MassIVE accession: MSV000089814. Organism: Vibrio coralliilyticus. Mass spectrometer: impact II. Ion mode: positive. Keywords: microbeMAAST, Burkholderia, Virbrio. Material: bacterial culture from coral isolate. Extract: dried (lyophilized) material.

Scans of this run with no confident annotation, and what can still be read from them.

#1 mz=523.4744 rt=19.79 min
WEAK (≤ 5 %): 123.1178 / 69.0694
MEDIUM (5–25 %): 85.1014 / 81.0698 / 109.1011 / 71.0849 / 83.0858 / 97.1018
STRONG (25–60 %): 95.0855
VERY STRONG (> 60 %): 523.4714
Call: Tentative composition C33H63O4+.
Peak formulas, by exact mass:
- 69.0694 C5H9+
- 71.0849 C5H11+
- 81.0698 C6H9+
- 83.0858 C6H11+
- 85.1014 C6H13+
- 95.0855 C7H11+
- 97.1018 C7H13+
- 109.1011 C8H13+
- 523.4714 C33H63O4+ precursor

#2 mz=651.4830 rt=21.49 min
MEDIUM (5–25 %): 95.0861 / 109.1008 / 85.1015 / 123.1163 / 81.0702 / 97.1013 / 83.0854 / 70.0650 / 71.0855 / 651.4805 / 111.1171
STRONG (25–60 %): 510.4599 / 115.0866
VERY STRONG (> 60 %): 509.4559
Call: By mass alone: 123.1163 C9H15+, 115.0866 C5H11N2O+, 111.1171 C8H15+, 109.1008 C8H13+, 97.1013 C7H13+, 95.0861 C7H11+, 85.1015 C6H13+, 83.0854 C6H11+, 81.0702 C6H9+, 71.0855 C5H11+, 70.0650 C4H8N+.

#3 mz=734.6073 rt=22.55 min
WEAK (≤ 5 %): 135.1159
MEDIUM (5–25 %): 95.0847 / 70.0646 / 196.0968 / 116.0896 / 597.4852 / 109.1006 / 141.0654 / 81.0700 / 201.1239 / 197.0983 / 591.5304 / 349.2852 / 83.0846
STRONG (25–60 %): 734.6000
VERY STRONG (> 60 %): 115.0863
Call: By mass alone: 141.0654 C6H9N2O2+, 115.0863 C5H11N2O+, 109.1006 C8H13+, 95.0847 C7H11+, 81.0700 C6H9+, 70.0646 C4H8N+.

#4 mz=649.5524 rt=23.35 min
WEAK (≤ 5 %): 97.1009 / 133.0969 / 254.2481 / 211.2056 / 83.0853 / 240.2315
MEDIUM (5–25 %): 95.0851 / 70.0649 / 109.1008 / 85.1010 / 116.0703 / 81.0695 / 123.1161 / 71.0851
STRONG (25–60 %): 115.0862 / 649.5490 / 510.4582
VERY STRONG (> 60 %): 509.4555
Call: Tentatively CCCCCCCC=CCC=CCCCCCCCCCCCC(=O)OC(CCC)CCCCCC(=O)NC(CCCN)C(=O)O or a related isomer (C39H72N2O5, [M+H]+).
Peak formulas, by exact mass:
- 70.0649 C4H8N+
- 71.0851 C5H11+
- 81.0695 C6H9+
- 83.0853 C6H11+
- 85.1010 C6H13+
- 95.0851 C7H11+
- 97.1009 C7H13+
- 109.1008 C8H13+
- 115.0862 C5H11N2O+
- 116.0703 C5H10NO2+
- 123.1161 C9H15+
- 133.0969 C5H13N2O2+
- 211.2056 C14H27O+
- 240.2315 C15H30NO+
- 254.2481 C16H32NO+
- 509.4555 C32H61O4+ loss of C7H12N2O
- 649.5490 C39H73N2O5+ precursor

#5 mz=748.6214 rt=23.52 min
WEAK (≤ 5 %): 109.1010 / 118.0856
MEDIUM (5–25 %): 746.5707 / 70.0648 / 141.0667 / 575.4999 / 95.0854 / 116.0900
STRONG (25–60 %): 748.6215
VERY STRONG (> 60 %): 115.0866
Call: By mass alone: 115.0866 C5H11N2O+, 95.0854 C7H11+, 70.0648 C4H8N+.
